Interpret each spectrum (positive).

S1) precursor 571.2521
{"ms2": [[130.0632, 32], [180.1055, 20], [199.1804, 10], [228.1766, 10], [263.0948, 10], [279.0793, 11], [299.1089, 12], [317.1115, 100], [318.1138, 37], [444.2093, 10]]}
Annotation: Ion formula probably C32H35N4O6+. This scan alone may not settle the call. (p = 0.74). tR 4.6 min.
Annotated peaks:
- 317.1115 = C16H17N2O5+
- 299.1089 = C12H17N3O6+•
- 279.0793 = C21H11O+
- 199.1804 = C11H23N2O+

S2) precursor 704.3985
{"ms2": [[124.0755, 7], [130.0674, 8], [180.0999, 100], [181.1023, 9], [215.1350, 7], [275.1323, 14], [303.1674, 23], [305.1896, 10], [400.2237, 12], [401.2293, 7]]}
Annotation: Ion formula probably C39H54N5O7+. (p = 0.78). tR 4.6 min.
Annotated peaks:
- 305.1896 = C22H25O+
- 180.0999 = C8H12N4O+•
- 124.0755 = C7H10NO+

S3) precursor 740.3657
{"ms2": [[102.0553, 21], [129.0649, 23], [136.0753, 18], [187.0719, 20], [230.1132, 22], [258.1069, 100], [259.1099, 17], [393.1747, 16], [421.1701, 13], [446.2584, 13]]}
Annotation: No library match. No confident formula. Small ions: 136.0753 C8H10NO+, 129.0649 C5H9N2O2+, 102.0553 C4H8NO2+. Commonly read as 136.0753 (tyrosine immonium), though other structures fit. tR 4.6 min.

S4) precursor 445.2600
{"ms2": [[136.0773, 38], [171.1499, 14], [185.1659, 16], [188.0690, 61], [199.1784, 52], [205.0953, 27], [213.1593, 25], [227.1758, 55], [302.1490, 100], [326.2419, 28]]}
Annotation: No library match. No confident formula. tR 4.7 min.

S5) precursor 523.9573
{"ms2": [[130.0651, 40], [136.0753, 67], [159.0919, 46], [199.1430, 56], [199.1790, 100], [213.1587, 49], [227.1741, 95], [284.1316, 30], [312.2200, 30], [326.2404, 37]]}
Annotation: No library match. No confident formula. Small ions: 136.0753 C8H10NO+, 130.0651 C9H8N+. Commonly read as 136.0753 (tyrosine immonium), 130.0651 (indole methylene), though other structures fit. tR 4.8 min.

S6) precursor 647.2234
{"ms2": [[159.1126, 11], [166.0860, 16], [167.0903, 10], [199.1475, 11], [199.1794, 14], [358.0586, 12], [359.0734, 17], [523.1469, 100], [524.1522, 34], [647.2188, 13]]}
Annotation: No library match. No confident formula. Small ions: 166.0860 C9H12NO2+, 159.1126 C7H15N2O2+. tR 5.1 min.

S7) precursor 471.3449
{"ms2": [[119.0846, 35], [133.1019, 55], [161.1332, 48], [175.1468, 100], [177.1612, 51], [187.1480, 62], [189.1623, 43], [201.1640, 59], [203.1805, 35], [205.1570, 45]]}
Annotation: Ion C30H47O4+, likely [M+H]+ of C30H46O4; structure open. tR 5.3 min.

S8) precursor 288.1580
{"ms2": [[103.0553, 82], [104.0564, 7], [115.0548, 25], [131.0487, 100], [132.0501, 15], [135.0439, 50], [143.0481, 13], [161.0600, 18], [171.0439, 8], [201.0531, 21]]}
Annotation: The ion is C17H22NO3+. Class: Benzodioxoles. This scan alone may not settle the call. (p = 0.98). tR 5.8 min.
Annotated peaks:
- 201.0531 = C12H9O3+ loss of C5H13N
- 171.0439 = C11H7O2+
- 161.0600 = C10H9O2+
- 143.0481 = C10H7O+
- 135.0439 = C8H7O2+
- 131.0487 = C9H7O+
- 115.0548 = C9H7+

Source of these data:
Organisms in the study include: Homo sapiens, Bacteria
Instrument: Orbitrap Fusion
Preparation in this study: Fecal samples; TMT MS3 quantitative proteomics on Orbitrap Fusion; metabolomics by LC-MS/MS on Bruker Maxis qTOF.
Title: UC Severity Multiomics MSV000082094
Tags: Ulcerative Colitis, Metaproteomics, Quantitative Proteomics
